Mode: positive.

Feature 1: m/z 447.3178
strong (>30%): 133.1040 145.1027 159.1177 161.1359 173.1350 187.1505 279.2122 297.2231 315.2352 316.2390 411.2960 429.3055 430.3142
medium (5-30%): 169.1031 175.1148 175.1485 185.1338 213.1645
Precursor loses H2O to 429.3055, 2 H2O to 411.2960. RT 495 s.

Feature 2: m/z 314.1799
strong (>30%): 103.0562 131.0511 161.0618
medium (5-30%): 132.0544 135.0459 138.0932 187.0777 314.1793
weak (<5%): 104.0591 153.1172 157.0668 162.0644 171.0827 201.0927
Formula candidates: C16H28NO3S+ 0.10. RT 502 s.

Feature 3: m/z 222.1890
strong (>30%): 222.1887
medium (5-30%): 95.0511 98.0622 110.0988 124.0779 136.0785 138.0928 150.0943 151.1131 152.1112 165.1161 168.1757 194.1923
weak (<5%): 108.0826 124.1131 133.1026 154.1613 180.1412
Precursor loses C3H6 to 180.1412. RT 507 s.

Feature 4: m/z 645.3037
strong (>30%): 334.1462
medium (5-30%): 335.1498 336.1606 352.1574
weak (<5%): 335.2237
Ion formula probably C29H51NaO12P+. Another ion of the same compound would help confirm this. Confidence 0.65. RT 510 s.

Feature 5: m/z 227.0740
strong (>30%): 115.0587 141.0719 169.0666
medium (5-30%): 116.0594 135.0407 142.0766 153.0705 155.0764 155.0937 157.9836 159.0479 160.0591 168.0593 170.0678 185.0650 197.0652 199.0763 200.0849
Formula candidates: C11H15O3S+ 0.35. RT 512 s.

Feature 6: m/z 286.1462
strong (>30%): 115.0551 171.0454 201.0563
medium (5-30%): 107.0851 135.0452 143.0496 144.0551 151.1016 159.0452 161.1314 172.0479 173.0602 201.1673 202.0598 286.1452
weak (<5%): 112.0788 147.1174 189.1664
Small ions: 115.0551 C9H7+, 107.0851 C8H11+. RT 514 s.

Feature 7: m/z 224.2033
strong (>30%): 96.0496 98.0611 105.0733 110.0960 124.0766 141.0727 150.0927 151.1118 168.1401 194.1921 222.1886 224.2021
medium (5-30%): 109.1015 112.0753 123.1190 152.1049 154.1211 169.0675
Precursor loses CH2O to 194.1921, C4H8 to 168.1401. Small ions: 124.0766 C7H10NO+, 98.0611 C5H8NO+. RT 528 s.

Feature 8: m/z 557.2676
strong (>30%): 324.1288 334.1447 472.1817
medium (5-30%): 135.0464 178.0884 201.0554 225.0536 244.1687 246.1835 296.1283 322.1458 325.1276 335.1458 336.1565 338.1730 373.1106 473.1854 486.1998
Not annotated. RT 529 s.

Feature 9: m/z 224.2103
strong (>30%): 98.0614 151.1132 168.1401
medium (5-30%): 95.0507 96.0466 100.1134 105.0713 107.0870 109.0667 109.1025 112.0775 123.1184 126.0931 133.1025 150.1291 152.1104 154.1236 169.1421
Unknown. RT 531 s.

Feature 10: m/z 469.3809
strong (>30%): 246.1856 [C16H24NO+]
medium (5-30%): 247.1882 264.1948
Ion formula probably C28H50N2NaO2+. Confidence 0.86. RT 531 s.

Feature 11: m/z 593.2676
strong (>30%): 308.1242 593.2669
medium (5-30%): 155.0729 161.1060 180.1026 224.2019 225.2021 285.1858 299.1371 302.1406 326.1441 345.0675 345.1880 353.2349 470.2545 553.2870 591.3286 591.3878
Unknown. RT 534 s.

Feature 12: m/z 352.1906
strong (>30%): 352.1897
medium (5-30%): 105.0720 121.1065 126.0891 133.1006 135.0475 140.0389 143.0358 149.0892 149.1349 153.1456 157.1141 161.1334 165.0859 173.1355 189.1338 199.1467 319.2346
Ion formula probably C20H27NNaO3+. Another ion of the same compound would help confirm this. Some main peaks are unassigned, so the spectrum may be mixed. RT 547 s.

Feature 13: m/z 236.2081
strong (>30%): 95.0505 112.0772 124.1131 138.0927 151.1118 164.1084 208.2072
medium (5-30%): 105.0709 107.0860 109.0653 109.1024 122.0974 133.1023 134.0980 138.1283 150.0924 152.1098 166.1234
Not annotated. RT 556 s.

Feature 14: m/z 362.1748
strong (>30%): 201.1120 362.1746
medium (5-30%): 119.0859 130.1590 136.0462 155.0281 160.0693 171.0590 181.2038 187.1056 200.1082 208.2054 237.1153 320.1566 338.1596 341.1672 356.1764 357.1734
Small ions: 130.1590 C8H20N+, 119.0859 C9H11+. RT 557 s.

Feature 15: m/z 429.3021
strong (>30%): 149.0957 [C10H13O+] 189.1275 [C13H17O+] 267.1750 [C19H23O+ (C8H18O3 lost)] 285.1844 [C19H25O2+ (C8H16O2 lost)] 315.2338 393.2791 [C27H37O2+ (2 H2O lost)] 411.2900 [C27H39O3+ (H2O lost)] 412.2946
medium (5-30%): 107.0847 [C8H11+] 109.0668 121.0651 [C8H9O+] 159.1152 [C12H15+] 165.1275 [C11H17O+] 181.1224 [C11H17O2+] 185.1328 [C14H17+] 229.1575 [C16H21O+] 297.2216 [C21H29O+ (C6H12O3 lost)] 429.3006 [C27H41O4+ (precursor)]
Likely formula C27H40O4 ([M+H]+, ion C27H41O4+). Confidence 0.88. RT 565 s.

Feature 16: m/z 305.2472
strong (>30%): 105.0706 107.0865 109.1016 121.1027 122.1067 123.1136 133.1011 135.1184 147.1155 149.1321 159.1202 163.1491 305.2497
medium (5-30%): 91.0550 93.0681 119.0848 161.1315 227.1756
Ion formula C20H33O2+; adduct and structure open. RT 567 s.

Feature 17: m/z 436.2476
strong (>30%): 201.0550 [C12H9O3+] 286.1423 [C17H20NO3+ (C10H14O lost)]
medium (5-30%): 133.0599 135.0432 [C8H7O2+] 137.0585 [C8H9O2+] 149.0913 161.0600 [C10H9O2+] 161.1326 [C12H17+] 163.0741 [C10H11O2+] 166.0893 167.0901 177.0944 180.1025 [C10H14NO2+] 201.1764 287.1485 305.1766 333.1549 351.1653
Ion formula probably C27H34NO4+. Confidence 0.57. RT 586 s.

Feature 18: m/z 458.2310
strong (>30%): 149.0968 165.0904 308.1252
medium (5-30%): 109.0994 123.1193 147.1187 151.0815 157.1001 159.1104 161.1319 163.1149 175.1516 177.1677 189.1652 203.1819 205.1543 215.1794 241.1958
Small ions: 161.1319 C12H17+, 149.0968 C10H13O+. RT 587 s.

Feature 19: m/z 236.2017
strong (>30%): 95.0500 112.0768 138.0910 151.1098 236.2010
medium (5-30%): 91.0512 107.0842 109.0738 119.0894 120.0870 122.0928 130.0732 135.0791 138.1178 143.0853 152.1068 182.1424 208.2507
Ion formula probably C15H26NO+. Some main peaks are unassigned, so the spectrum may be mixed. RT 588 s.

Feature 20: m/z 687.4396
strong (>30%): 344.2252
medium (5-30%): 135.0446 [C8H7O2+] 345.2266
weak (<5%): 222.1854 [C14H24NO+] 346.2289
Ion formula probably C42H59N2O6+. Likely class: Benzodioxoles. Confidence 0.86. RT 591 s.

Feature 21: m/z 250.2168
strong (>30%): 250.2165 [C16H28NO+ (precursor)]
medium (5-30%): 98.0609 [C5H8NO+ (C11H20 lost)] 110.0960 [C7H12N+ (C9H16O lost)] 124.0768 138.0902 [C8H12NO+ (C8H16 lost)] 150.0913 [C9H12NO+ (C7H16 lost)] 152.1066 [C9H14NO+ (C7H14 lost)] 179.1424 [C12H19O+ (C4H9N lost)] 196.2040 [C13H26N+ (C3H2O lost)] 222.2214 [C15H28N+ (CO lost)]
weak (<5%): 95.0508 95.0873 108.0816 [C7H10N+ (C9H18O lost)] 109.1015 [C8H13+ (C8H15NO lost)] 124.1114 [C8H14N+ (C8H14O lost)] 136.0763 [C8H10NO+ (C8H18 lost)] 137.0842 161.1332 [C12H17+ (C4H11NO lost)]
Ion formula C16H28NO+; adduct and structure open. Confidence 1.00. RT 594 s.

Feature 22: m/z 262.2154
strong (>30%): 107.0493 [C7H7O+ (C10H21N lost)] 112.0747 [C6H10NO+ (C11H18 lost)] 151.0990 262.2157 [C17H28NO+ (precursor)]
medium (5-30%): 108.0523 122.0981 134.0961 [C9H12N+ (C8H16O lost)] 135.1158 [C10H15+ (C7H13NO lost)] 138.0913 [C8H12NO+ (C9H16 lost)] 150.0921 [C9H12NO+ (C8H16 lost)] 150.1277 [C10H16N+ (C7H12O lost)] 152.1052 164.1064 [C10H14NO+ (C7H14 lost)] 165.1088 166.1215 [C10H16NO+ (C7H12 lost)] 177.1267 [C12H17O+ (C5H11N lost)] 206.1582 234.2224 [C16H28N+ (CO lost)]
Tentatively the lipid FA 12:3 amide of piperidine (C17H27NO, [M+H]+). Confidence 0.79. RT 611 s.

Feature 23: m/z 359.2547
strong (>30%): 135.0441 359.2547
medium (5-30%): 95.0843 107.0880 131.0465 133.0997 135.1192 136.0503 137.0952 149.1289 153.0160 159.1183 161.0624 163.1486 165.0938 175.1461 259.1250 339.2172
Small ions: 163.1486 C12H19+. RT 627 s.

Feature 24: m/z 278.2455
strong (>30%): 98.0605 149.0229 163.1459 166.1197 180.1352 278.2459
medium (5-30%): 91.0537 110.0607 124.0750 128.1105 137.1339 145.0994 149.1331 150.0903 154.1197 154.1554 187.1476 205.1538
Small ions: 91.0537 C7H7+. Possible markers: 91.0537 (benzyl or tropylium). RT 636 s.

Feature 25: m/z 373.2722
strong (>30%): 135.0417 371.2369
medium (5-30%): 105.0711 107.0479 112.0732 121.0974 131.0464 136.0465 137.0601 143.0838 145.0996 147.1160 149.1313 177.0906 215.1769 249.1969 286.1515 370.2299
Ion formula probably C24H37O3+. Some main peaks are unassigned, so the spectrum may be mixed. RT 639 s.

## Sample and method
Listed for the study as a whole: Homo sapiens, Rattus norvegicus
MS platform: maXis
Preparation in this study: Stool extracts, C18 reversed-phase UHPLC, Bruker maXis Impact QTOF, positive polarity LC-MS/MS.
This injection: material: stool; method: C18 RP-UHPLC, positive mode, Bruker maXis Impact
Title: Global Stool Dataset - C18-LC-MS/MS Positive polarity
Tags: Stool
